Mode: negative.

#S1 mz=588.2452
s [above 30% of base peak] at m/z 61.9883.
m [10-30%] at m/z 59.0138 [C2H3O2-].
w [below 10%] at m/z 528.2697.
Call: Tentative composition C30H38NO11-. (p = 0.52). Collision energy 27.5.

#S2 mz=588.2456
s [above 30% of base peak] at m/z 61.9884.
w [below 10%] at m/z 59.0139 [C2H3O2-] / 71.0139 / 89.0246 [C3H5O3-] / 101.0246 / 120.0129 / 125.0246 / 131.0351 / 149.0459 / 191.0567 / 525.2492.
Call: Tentative composition C30H38NO11-. (p = 0.58). Collision energy 27.5.

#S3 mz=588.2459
s [above 30% of base peak] at m/z 61.9883.
w [below 10%] at m/z 59.0138 / 69.0156 / 71.0139 / 397.2232 [C21H33O7-] / 529.2646.
Call: Tentative composition C30H38NO11-. (p = 0.58). Collision energy 27.5.

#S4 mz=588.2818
s [above 30% of base peak] at m/z 59.0139 [C2H3O2-] / 61.9883 / 113.0611 [C6H9O2-] / 343.1920 [C21H27O4-].
m [10-30%] at m/z 99.0455 [C5H7O2-] / 139.0769 [C8H11O2-] / 233.1551 [C15H21O2-] / 234.1570 / 299.2022 [C20H27O2-].
w [below 10%] at m/z 57.0343 / 69.0345 [C4H5O-] / 71.0137 [C3H3O2-] / 71.0501 / 72.9930 [C2HO3-] / 75.0088 [C2H3O3-] / 84.0218 / 85.0296 [C4H5O2-] / 85.0658 / 87.0089 [C3H3O3-] / 89.0245 / 95.0503 / 97.0300 / 111.0820 / 149.0460 / 171.1031 [C9H15O3-] / 172.1064 / 197.1183 [C11H17O3-] / 198.1217 / 255.1787 / 271.2068 [C19H27O-] / 357.9149 / 373.2017 / 503.3974 / 528.2692 / 545.2735 / 567.3151.
Call: Tentative composition C31H42NO10-. (p = 0.63). Collision energy 27.5.

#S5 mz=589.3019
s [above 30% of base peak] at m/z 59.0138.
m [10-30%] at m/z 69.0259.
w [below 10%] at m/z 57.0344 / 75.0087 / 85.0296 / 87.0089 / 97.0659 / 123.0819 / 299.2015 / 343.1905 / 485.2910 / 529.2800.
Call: Tentative formulas, best first: C32H45O10- (72% of fragment height). If C32H45O10-: fragments: 529.2800 C30H41O8-, 299.2015 C20H27O2-, 87.0089 C3H3O3-, 85.0296 C4H5O2-, 75.0087 C2H3O3-, 59.0138 C2H3O2-. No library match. Collision energy 27.5.

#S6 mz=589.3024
s [above 30% of base peak] at m/z 59.0138 [C2H3O2-] / 61.9883 / 88.9882 [C2HO4-] / 529.2810 [C30H41O8- (loss of C2H4O2)].
m [10-30%] at m/z 89.0244 [C3H5O3-].
w [below 10%] at m/z 57.0343 / 60.9933 [CHO3-] / 72.9935 / 75.0087 [C2H3O3-] / 87.0087 / 99.0453 / 108.0949 / 227.1285 / 244.7661 / 252.0950 / 287.2216 / 475.8773 / 515.3016.
Call: Ion formula C32H45O10-; adduct and structure open. (p = 0.96). Collision energy 27.5.

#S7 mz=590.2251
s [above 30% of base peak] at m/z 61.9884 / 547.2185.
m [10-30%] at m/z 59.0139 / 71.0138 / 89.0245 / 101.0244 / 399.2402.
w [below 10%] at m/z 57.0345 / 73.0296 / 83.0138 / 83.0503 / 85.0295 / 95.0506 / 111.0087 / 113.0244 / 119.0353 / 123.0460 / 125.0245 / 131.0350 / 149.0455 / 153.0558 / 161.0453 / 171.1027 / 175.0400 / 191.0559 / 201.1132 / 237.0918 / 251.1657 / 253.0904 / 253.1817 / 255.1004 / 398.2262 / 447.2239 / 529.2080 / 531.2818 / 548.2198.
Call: Tentative formulas, best first: C29H36NO12- (87% of fragment height). If C29H36NO12-: assigned ions: 547.2185 C28H35O11-, 251.1657 C15H23O3-, 201.1132 C10H17O4-, 191.0559 C7H11O6-, 171.1027 C9H15O3-, 161.0453 C6H9O5-, 153.0558 C8H9O3-, 149.0455 C5H9O5-, 131.0350 C5H7O4-, 125.0245 C6H5O3-, 113.0244 C5H5O3-, 101.0244 C4H5O3-, 89.0245 C3H5O3-, 85.0295 C4H5O2-, 83.0503 C5H7O-, 71.0138 C3H3O2-, 59.0139 C2H3O2-, 57.0345 C3H5O-. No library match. Collision energy 27.5.

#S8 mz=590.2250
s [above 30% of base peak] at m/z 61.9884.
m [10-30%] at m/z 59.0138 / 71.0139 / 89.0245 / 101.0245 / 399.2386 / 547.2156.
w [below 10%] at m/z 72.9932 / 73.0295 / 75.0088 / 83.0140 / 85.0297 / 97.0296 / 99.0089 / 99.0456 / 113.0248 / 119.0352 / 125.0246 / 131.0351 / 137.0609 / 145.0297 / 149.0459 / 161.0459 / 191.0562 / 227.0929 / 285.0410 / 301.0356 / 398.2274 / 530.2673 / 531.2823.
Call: Low-mass fragments fit 161.0459 C6H9O5-, 149.0459 C5H9O5-, 131.0351 C5H7O4-, 113.0248 C5H5O3-, 101.0245 C4H5O3-, 99.0089 C4H3O3-, 89.0245 C3H5O3-, 85.0297 C4H5O2-, 72.9932 C2HO3-, 71.0139 C3H3O2-, 59.0138 C2H3O2-. Tentative formulas, best first: C30H40NO7S2- (86% of fragment height). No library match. Collision energy 27.5.

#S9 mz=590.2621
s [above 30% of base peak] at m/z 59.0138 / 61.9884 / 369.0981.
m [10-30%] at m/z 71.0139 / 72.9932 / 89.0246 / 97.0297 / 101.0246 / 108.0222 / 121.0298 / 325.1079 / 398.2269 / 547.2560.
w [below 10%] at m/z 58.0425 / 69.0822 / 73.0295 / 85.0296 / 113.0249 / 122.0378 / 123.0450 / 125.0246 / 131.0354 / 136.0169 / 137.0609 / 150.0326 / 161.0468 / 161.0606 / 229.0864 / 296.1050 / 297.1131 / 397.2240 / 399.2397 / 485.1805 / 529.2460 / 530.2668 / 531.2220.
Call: Mass differences fit HNCO to 547.2560. Low-mass fragments fit 161.0468 C7H5N4O-, 131.0354 C5H7O4-, 125.0246 C6H5O3-, 113.0249 C5H5O3-, 101.0246 C4H5O3-, 97.0297 C5H5O2-, 89.0246 C3H5O3-, 85.0296 C4H5O2-, 72.9932 C2HO3-, 71.0139 C3H3O2-, 59.0138 C2H3O2-. Tentative formulas, best first: C30H40NO11- (97% of fragment height); C31H36N5O7- (97% of fragment height). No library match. Collision energy 27.5.

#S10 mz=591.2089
s [above 30% of base peak] at m/z 591.2086 [C29H35O13- (precursor)].
m [10-30%] at m/z 59.0138 [C2H3O2-] / 71.0139 [C3H3O2-] / 73.0296 [C3H5O2-] / 101.0246 [C4H5O3-] / 399.2393 / 473.1819 [C25H29O9-] / 531.2817.
w [below 10%] at m/z 57.0344 [C3H5O-] / 71.0502 [C4H7O-] / 72.9933 [C2HO3-] / 75.0087 [C2H3O3-] / 85.0297 [C4H5O2-] / 87.0087 [C3H3O3-] / 89.0245 [C3H5O3-] / 99.0453 [C5H7O2-] / 109.0658 [C7H9O-] / 113.0246 [C5H5O3-] / 121.0661 [C8H9O-] / 123.0454 [C7H7O2-] / 131.0350 [C5H7O4-] / 137.0611 [C8H9O2-] / 149.0607 [C9H9O2-] / 161.0460 [C6H9O5-] / 161.0972 [C11H13O-] / 167.0716 [C9H11O3-] / 175.0765 [C11H11O2-] / 177.0923 [C11H13O2-] / 187.0768 [C12H11O2-] / 203.0711 [C12H11O3-] / 205.0865 [C12H13O3-] / 231.0661 [C13H11O4-] / 371.1507 [C21H23O6-] / 399.1492 / 529.2075 [C28H33O10- (loss of CH2O3)] / 547.2172.
Call: Likely formula C29H36O13 ([M-H]-, ion C29H35O13-). (p = 0.97). Collision energy 27.5.

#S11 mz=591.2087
s [above 30% of base peak] at m/z 399.2389 / 591.2090 [C29H35O13- (precursor)].
m [10-30%] at m/z 59.0138 [C2H3O2-] / 69.0502 / 71.0138 [C3H3O2-] / 73.0295 [C3H5O2-] / 89.0245 [C3H5O3-] / 101.0246 [C4H5O3-] / 473.1798.
w [below 10%] at m/z 57.0344 [C3H5O-] / 61.9883 / 69.0542 / 72.9932 [C2HO3-] / 75.0089 [C2H3O3-] / 85.0297 [C4H5O2-] / 99.0454 [C5H7O2-] / 109.0660 [C7H9O-] / 113.0245 [C5H5O3-] / 119.0350 [C4H7O4-] / 121.0661 [C8H9O-] / 131.0351 [C5H7O4-] / 137.0609 [C8H9O2-] / 149.0611 [C9H9O2-] / 161.0458 [C6H9O5-] / 161.0970 [C11H13O-] / 175.0768 [C11H11O2-] / 177.0922 [C11H13O2-] / 191.0565 [C7H11O6-] / 231.0664 [C13H11O4-] / 251.1655 [C15H23O3-] / 400.2419 / 411.1828 [C24H27O6-] / 515.1982 / 529.2086 [C28H33O10- (loss of CH2O3)] / 531.2828 / 547.2190 [C28H35O11- (loss of CO2)].
Call: Ion formula C29H35O13-; adduct and structure open. (p = 0.99). Collision energy 27.5.

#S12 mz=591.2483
s [above 30% of base peak] at m/z 80.9652 [HO3S-] / 591.2485 [C27H43O12S- (precursor)].
m [10-30%] at m/z 59.0138 [C2H3O2-] / 61.9884 / 79.9574 / 94.9809 [CH3O3S-] / 164.9865 [C4H5O5S-] / 225.0074 [C6H9O7S-].
w [below 10%] at m/z 69.0345 / 71.0139 [C3H3O2-] / 73.0294 / 78.9860 [CH3O2S-] / 85.0293 [C4H5O2-] / 87.0088 [C3H3O3-] / 97.0296 [C5H5O2-] / 101.0247 [C4H5O3-] / 106.9810 / 113.0246 / 122.9759 [C2H3O4S-] / 125.0244 [C6H5O3-] / 127.0406 / 134.9760 [C3H3O4S-] / 148.9914 [C4H5O4S-] / 152.9866 [C3H5O5S-] / 165.1286 / 182.9971 / 206.9969 [C6H7O6S-] / 243.0180 / 291.1963 / 299.0447 [C9H15O9S-] / 429.2652.
Call: Tentative composition C27H43O12S-. (p = 0.77). Collision energy 27.5.

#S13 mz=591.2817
s [above 30% of base peak] at m/z 59.0138 [C2H3O2-].
w [below 10%] at m/z 97.0296 [C5H5O2-] / 433.2237 / 531.2621 [C29H39O9- (loss of C2H4O2)].
Call: Tentative composition C31H43O11-. (p = 0.83). Collision energy 27.5.

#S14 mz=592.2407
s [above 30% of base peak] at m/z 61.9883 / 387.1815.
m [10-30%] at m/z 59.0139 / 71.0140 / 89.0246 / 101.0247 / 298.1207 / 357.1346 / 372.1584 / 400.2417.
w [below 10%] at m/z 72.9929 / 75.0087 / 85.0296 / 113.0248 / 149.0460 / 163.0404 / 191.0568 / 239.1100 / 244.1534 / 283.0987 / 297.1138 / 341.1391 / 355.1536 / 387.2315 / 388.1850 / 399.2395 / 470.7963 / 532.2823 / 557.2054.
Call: Tentative formulas, best first: C29H38NO12- (93% of fragment height). If C29H38NO12-: fragment formulas: 557.2054 C29H33O11-, 387.1815 C22H27O6-, 357.1346 C20H21O6-, 341.1391 C20H21O5-, 297.1138 C18H17O4-, 283.0987 C17H15O4-, 191.0568 C7H11O6-, 149.0460 C5H9O5-, 113.0248 C5H5O3-, 101.0247 C4H5O3-, 89.0246 C3H5O3-, 85.0296 C4H5O2-, 75.0087 C2H3O3-, 72.9929 C2HO3-, 71.0140 C3H3O2-, 59.0139 C2H3O2-. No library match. Collision energy 27.5.

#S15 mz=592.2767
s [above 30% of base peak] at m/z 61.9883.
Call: Tentative formulas, best first: C30H42NO11- (70% of fragment height). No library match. Collision energy 27.5.

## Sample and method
Species named by the depositors: Schisandra chinensis
Instrument: Q Exactive
Dataset: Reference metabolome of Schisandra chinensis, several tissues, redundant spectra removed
